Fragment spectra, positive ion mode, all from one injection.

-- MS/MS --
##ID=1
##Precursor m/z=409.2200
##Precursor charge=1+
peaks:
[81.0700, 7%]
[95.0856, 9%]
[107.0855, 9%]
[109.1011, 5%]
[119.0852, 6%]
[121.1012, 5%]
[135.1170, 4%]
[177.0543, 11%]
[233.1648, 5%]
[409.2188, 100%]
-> Small ions: 135.1170 C10H15+, 121.1012 C9H13+, 119.0852 C9H11+, 109.1011 C8H13+, 107.0855 C8H11+, 95.0856 C7H11+, 81.0700 C6H9+. It comes off at 4.5 min.

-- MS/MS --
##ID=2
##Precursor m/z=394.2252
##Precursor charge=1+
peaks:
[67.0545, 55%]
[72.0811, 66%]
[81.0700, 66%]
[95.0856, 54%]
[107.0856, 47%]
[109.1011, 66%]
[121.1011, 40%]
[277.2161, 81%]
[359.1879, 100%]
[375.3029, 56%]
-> Mass differences fit H2O + NH3 to 359.1879. Small ions: 121.1011 C9H13+, 109.1011 C8H13+, 107.0856 C8H11+, 95.0856 C7H11+, 81.0700 C6H9+, 72.0811 C4H10N+, 67.0545 C5H7+. Ranked ion formulas (unconfirmed): C18H36NO6S+, score 0.22. It comes off at 4.5 min.

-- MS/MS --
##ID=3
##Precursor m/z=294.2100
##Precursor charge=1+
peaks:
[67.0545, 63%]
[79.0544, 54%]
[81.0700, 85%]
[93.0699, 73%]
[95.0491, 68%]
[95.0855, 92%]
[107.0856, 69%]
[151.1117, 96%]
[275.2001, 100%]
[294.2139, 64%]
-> Small ions: 93.0699 C7H9+, 81.0700 C6H9+, 79.0544 C6H7+, 67.0545 C5H7+. It comes off at 4.6 min.

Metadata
Source given for the study: C57BL/6N
Acquired on: Q Exactive
Sample: latitude and longitude as deposited: 42.06 N, 87.67 W; extract: methanol-water (1:1); method: C18 reverse phase, positive mode, Q Exactive; time: necropsy; material: control food
Study: ONR Primary - Stool
Keywords: sleep, GNPS, ONR, Stool, Metabolomics
